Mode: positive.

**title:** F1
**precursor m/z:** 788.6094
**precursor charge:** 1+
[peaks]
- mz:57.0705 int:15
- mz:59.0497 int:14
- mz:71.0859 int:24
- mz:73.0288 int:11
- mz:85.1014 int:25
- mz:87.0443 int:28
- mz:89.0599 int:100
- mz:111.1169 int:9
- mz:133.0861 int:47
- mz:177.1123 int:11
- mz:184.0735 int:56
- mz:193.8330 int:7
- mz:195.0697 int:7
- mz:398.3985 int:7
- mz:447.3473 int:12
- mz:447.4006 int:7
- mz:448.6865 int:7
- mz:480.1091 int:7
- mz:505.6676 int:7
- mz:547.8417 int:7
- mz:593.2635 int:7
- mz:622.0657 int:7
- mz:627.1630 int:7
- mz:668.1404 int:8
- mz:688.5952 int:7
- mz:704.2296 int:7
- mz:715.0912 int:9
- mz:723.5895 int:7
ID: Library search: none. Formula: undetermined. By mass alone: 133.0861 C6H13O3+, 111.1169 C8H15+, 89.0599 C4H9O2+, 87.0443 C4H7O2+, 85.1014 C6H13+, 73.0288 C3H5O2+, 71.0859 C5H11+, 59.0497 C3H7O+, 57.0705 C4H9+. Possible markers: 133.0861 (polyethylene glycol unit), 89.0599 (polyethylene glycol unit). RT 636 s.

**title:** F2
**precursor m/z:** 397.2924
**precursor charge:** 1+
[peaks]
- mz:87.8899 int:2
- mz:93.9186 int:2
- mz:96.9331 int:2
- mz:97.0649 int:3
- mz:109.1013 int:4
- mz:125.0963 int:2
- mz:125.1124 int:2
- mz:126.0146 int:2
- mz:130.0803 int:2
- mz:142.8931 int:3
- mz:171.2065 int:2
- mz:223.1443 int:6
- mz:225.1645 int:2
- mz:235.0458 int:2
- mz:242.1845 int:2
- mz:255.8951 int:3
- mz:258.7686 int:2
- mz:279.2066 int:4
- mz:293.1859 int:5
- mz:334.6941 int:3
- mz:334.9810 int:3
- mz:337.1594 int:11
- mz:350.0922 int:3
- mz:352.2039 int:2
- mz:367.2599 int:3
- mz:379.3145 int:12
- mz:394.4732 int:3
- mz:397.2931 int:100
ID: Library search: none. Formula: undetermined. By mass alone: 125.0963 C8H13O+, 109.1013 C8H13+, 97.0649 C6H9O+. RT 638 s.

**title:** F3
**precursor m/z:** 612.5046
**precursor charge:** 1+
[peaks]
- mz:57.0704 int:25 (C4H9+)
- mz:69.0703 int:4
- mz:71.0859 int:22 (C5H11+)
- mz:73.0651 int:6 (C4H9O+)
- mz:83.0857 int:5 (C6H11+)
- mz:85.1014 int:16 (C6H13+)
- mz:87.0442 int:7 (C4H7O2+)
- mz:89.0598 int:100
- mz:97.1013 int:7 (C7H13+)
- mz:111.1169 int:3
- mz:117.0911 int:5 (C6H13O2+)
- mz:133.0860 int:45
- mz:177.1123 int:10
- mz:447.3477 int:5
ID: Tentatively CCCCCCCCCCCCOCCOCCOCCOCCOCCOCCOCCOCCOCCCC or a related isomer (C32H66O9, [M+NH4]+). Class: Organooxygen compounds. Confidence 0.65. RT 639 s.
Chance of each structure for C32H66O9 [M+NH4]+: CCCCCCCCCCCCOCCOCCOCCOCCOCCOCCOCCOCCOCCCC: 0.65; CCCCCCCCCCCCCCCCOCCOCCOCCOCCOCCOCCOCCOCCO: 0.04; none of these: 0.31

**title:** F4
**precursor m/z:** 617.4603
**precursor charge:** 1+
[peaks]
- mz:57.0340 int:7 (C3H5O+)
- mz:59.0497 int:100 (C3H7O+)
- mz:60.0530 int:13
- mz:78.0239 int:3
- mz:91.9270 int:6
- mz:115.0755 int:3
- mz:116.0789 int:3
- mz:117.0911 int:33 (C6H13O2+)
- mz:118.0944 int:3
- mz:160.9906 int:4
- mz:163.0730 int:3
- mz:175.1329 int:10 (C9H19O3+)
- mz:176.1362 int:3
- mz:178.9992 int:3
- mz:266.1727 int:3
- mz:316.6818 int:4
- mz:397.1591 int:3
- mz:400.1410 int:3
- mz:430.6582 int:4
- mz:435.6901 int:3
- mz:449.2609 int:5
- mz:477.9260 int:3
- mz:516.2458 int:3
- mz:536.7783 int:3
- mz:581.1628 int:4
- mz:586.7831 int:4
- mz:591.1417 int:4
- mz:617.4602 int:15 (C32H66NaO9+ precursor)
ID: Tentatively CCCCCCCCCCCCOCCOCCOCCOCCOCCOCCOCCOCCOCCCC or a related isomer (C32H66O9, [M+Na]+). Class: Organooxygen compounds. This ion alone may not settle the call. Confidence 0.60. RT 639 s.

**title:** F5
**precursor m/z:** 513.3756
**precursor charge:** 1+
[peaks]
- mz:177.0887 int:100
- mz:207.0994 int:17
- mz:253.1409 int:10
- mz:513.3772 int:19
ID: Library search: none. Formula candidates: C27H54NaO7+ (score 0.24, explains 58%). RT 642 s.

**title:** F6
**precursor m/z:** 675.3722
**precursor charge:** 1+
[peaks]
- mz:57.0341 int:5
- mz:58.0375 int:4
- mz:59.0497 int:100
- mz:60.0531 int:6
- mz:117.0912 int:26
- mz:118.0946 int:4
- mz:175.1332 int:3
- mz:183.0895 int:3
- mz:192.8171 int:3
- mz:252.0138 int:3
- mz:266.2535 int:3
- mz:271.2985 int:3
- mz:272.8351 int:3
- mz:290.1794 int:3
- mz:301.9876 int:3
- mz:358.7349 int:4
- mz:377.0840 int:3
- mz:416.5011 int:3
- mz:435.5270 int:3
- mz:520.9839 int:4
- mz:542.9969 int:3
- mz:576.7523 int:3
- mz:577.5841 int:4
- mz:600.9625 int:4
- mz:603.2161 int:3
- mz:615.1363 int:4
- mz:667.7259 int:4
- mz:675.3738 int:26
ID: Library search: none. Formula candidates: C37H55O11+ (score 0.32, explains 42%). By mass alone: 117.0912 C6H13O2+, 59.0497 C3H7O+, 57.0341 C3H5O+. RT 646 s.

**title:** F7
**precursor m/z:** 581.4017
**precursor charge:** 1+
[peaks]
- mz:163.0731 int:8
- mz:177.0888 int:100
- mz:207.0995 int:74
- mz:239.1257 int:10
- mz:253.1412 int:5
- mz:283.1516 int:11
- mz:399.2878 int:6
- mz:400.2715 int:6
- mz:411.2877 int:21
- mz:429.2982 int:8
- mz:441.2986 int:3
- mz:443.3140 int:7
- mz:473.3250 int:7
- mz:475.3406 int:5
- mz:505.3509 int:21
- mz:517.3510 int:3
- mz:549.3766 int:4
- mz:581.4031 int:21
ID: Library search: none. Formula: undetermined. RT 647 s.

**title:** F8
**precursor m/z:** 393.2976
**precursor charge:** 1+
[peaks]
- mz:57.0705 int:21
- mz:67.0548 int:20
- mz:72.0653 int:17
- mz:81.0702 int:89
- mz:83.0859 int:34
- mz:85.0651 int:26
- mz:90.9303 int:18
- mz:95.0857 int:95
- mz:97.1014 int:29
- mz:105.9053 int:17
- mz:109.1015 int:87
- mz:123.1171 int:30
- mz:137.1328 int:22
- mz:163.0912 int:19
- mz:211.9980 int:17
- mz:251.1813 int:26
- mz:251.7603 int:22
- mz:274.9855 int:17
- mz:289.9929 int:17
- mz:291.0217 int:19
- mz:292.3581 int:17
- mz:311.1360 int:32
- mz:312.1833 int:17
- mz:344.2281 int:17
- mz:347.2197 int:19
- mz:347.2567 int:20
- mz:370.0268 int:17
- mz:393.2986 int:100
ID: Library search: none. Formula candidates: C24H41O4+ (score 0.15, explains 63%). Mass differences fit C2H6O to 347.2567. By mass alone: 137.1328 C10H17+, 123.1171 C9H15+, 109.1015 C8H13+, 97.1014 C7H13+, 95.0857 C7H11+, 85.0651 C5H9O+, 83.0859 C6H11+, 81.0702 C6H9+, 67.0548 C5H7+, 57.0705 C4H9+. RT 649 s.

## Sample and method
Organism or sample type: Methylobacter tundripaludum
Instrument: Q-Exactive
Preparation in this study: Q-Exactive LC-MS/MS with collision energy 15 or stepped; HPLC fractions of extract re-analysed.
Sample: treatment: 15N-labelled nitrogen source; genotype: wild type
Dataset: Methylobacter Natural Product Discovery
Accession: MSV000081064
